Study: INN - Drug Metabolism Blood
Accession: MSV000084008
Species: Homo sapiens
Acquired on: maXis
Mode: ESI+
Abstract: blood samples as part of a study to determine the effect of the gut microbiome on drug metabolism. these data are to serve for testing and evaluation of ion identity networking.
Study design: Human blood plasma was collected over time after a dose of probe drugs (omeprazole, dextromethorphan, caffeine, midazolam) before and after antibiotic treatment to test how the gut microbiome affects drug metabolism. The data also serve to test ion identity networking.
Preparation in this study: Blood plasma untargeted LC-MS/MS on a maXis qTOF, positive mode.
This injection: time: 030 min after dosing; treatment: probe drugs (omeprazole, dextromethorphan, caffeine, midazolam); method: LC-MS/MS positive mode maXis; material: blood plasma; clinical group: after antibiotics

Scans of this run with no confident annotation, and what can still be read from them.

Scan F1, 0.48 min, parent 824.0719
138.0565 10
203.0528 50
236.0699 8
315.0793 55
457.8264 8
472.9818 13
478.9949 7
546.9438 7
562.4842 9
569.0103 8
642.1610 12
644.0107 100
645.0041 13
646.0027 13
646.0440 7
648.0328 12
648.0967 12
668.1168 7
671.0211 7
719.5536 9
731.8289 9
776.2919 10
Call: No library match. Formula: undetermined. Losses from the precursor: C6H8O6 to 648.0328, C6H12O6 to 644.0107.

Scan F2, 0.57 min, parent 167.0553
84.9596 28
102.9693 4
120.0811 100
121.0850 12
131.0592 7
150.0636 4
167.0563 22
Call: Best ion formula, uncertain: C6H7N4O2+. Some main peaks are unassigned, so the spectrum may be mixed.

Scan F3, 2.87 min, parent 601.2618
83.0208 14
233.0880 10 C7H13N4O5+
241.1084 9
255.1125 38 C15H15N2O2+
267.1180 14
277.1264 9
285.1261 21
299.1409 13
301.0599 12
301.1188 40
301.1556 31
302.1139 20 C15H16N3O4+
346.0724 8 C20H12NO5+
346.9943 10
370.0846 10 C21H12N3O4+
393.1438 10
396.0117 8
408.8128 9
411.1660 11
535.8644 9
580.3877 10
601.2669 100 C33H37N4O7+ precursor
Call: Ion C33H37N4O7+, likely [M+H]+ of C33H36N4O7; structure open. Likely class: Tetrapyrroles and derivatives. This scan alone may not settle the call. (p = 0.83)
